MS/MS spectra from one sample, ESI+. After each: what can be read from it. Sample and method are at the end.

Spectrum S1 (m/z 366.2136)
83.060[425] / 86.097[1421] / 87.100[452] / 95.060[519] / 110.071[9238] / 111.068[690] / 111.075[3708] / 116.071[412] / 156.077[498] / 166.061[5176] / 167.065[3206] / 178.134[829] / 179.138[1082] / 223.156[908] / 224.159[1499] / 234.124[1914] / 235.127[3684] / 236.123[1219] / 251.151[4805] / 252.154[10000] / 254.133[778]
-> The ion is C17H28N5O4+. Estimated probability 0.98. RT 3.6 min.
Assigned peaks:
251.151: C12H19N4O2+
234.124: C12H16N3O2+
223.156: C11H19N4O+
178.134: C10H16N3+
166.061: C7H8N3O2+
156.077: C6H10N3O2+
116.071: C5H10NO2+
110.071: C5H8N3+
95.060: C5H7N2+
86.097: C5H12N+
83.060: C4H7N2+

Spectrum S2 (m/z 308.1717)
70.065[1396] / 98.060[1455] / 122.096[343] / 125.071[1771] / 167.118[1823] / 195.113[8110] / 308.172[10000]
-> Likely formula C14H21N5O3 ([M+H]+, ion C14H22N5O3+). Estimated probability 0.77. RT 3.7 min.
Assigned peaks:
308.172: precursor
195.113: C10H15N2O2+
167.118: C9H15N2O+
125.071: C6H9N2O+
122.096: C8H12N+
98.060: C5H8NO+
70.065: C4H8N+

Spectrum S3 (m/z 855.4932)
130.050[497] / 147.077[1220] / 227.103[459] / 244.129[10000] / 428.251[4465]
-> Likely formula C19H33N5O6 ([2M+H]+, ion C38H67N10O12+). Likely class: Polypeptides. Another ion of the same compound would help confirm this. Estimated probability 0.87. RT 3.7 min.
Assigned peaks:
147.077: C5H11N2O3+
130.050: C5H8NO3+

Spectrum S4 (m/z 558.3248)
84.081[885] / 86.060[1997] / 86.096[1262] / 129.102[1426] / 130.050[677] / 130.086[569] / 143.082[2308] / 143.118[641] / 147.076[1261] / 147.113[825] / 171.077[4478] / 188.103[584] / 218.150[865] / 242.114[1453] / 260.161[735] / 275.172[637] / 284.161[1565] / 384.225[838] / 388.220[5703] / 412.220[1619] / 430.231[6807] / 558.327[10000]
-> Likely formula C24H43N7O8 ([M+H]+, ion C24H44N7O8+). A better scan would help confirm this. Estimated probability 0.92. RT 3.7 min.
Assigned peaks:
558.327: precursor
412.220: C20H32N2O7+•
388.220: C18H32N2O7+•
384.225: C19H32N2O6+•
275.172: C11H23N4O4+
218.150: C9H20N3O3+
188.103: C7H14N3O3+
171.077: C7H11N2O3+
147.113: C6H15N2O2+
147.076: C5H11N2O3+
143.118: C7H15N2O+
143.082: C6H11N2O2+
130.086: C6H12NO2+
130.050: C5H8NO3+
129.102: C6H13N2O+
86.096: C5H12N+
86.060: C4H8NO+
84.081: C5H10N+

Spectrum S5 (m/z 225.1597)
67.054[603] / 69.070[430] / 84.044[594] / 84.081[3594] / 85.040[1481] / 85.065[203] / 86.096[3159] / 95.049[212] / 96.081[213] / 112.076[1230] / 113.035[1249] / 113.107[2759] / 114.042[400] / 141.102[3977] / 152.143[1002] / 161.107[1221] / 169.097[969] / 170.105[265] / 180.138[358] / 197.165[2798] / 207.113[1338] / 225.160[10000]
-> Likely formula C12H20N2O2 ([M+H]+, ion C12H21N2O2+). Estimated probability 0.79. RT 3.8 min.
Assigned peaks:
225.160: precursor
197.165: C11H21N2O+
180.138: C11H18NO+
169.097: C8H13N2O2+
161.107: C10H13N2+
152.143: C10H18N+
141.102: C7H13N2O+
113.107: C6H13N2+
113.035: C4H5N2O2+
112.076: C6H10NO+
96.081: C6H10N+
95.049: C6H7O+
86.096: C5H12N+
85.065: C5H9O+
85.040: C3H5N2O+
84.081: C5H10N+
84.044: C4H6NO+
69.070: C5H9+
67.054: C5H7+

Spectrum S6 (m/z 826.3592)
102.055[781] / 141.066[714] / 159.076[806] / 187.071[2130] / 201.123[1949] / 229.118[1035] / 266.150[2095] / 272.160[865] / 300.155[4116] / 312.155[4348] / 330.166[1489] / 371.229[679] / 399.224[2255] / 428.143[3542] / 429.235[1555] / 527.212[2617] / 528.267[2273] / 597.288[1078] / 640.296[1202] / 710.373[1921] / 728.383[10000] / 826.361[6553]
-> Losses from the precursor: H3PO4 to 728.383. By mass alone: 159.076 C6H11N2O3+, 141.066 C6H9N2O2+, 102.055 C4H8NO2+. RT 3.8 min.

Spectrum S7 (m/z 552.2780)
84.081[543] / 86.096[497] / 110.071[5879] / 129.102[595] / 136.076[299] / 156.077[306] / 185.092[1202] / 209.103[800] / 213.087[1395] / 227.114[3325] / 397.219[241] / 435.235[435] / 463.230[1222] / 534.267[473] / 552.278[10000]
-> Best ion formula, uncertain: C24H38N7O8+. Likely class: Polypeptides. Estimated probability 0.82. RT 3.9 min.
Assigned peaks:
552.278: precursor
534.267: C24H36N7O7+
463.230: C21H31N6O6+
435.235: C20H31N6O5+
397.219: C17H29N6O5+
227.114: C9H15N4O3+
213.087: C9H13N2O4+
209.103: C9H13N4O2+
185.092: C8H13N2O3+
156.077: C6H10N3O2+
136.076: C8H10NO+
129.102: C6H13N2O+
110.071: C5H8N3+
86.096: C5H12N+
84.081: C5H10N+

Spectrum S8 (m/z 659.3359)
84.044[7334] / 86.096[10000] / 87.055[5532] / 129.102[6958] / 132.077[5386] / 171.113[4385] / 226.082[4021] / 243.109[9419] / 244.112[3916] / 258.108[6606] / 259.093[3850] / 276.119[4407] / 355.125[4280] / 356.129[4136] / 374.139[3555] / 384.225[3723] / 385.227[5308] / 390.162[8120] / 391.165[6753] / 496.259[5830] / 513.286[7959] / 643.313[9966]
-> Likely formula C27H46N8O11 ([M+H]+, ion C27H47N8O11+). A better scan would help confirm this. Estimated probability 0.83. RT 3.9 min.
Assigned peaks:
513.286: C19H41N6O10+
390.162: C14H24N5O8+
384.225: C17H30N5O5+
356.129: C11H22N3O10+
258.108: C10H16N3O5+
243.109: C9H15N4O4+
226.082: C9H12N3O4+
171.113: C8H15N2O2+
132.077: C4H10N3O2+
129.102: C6H13N2O+
87.055: C3H7N2O+
86.096: C5H12N+
84.044: C4H6NO+
Candidates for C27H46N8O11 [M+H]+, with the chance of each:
CCC(C)C(N)C(=O)NCC(=O)NC(C(=O)NC(CC(N)=O)C(=O)NC(CCC(N)=O)C(=O)NC(CCC(=O)O)C(=O)O)C(C)C (in silico) (13%)
other (87%)

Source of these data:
Source: Bifidobacterium longum
Mass spectrometer: Orbitrap Fusion Lumos
Preparation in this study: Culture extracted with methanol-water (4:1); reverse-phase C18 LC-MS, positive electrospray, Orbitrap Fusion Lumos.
Study design: Bifidobacterium longum was grown for 8 hours with or without a bile salt hydrolase inhibitor (GR-7) and with cholic acid and deoxycholic acid. The study examines how inhibiting bile salt hydrolase changes the metabolome, with media and blank controls.
Time: 8 hours
Material: culture
Method: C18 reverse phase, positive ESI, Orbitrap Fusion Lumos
Extract: methanol-water (4:1)
Treatment: GR-7 (bile salt hydrolase inhibitor) with cholic acid and deoxycholic acid
Study: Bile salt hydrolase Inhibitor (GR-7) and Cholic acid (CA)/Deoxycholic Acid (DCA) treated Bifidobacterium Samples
Keywords: Bifidobacterium, Bile Acids, GR-7
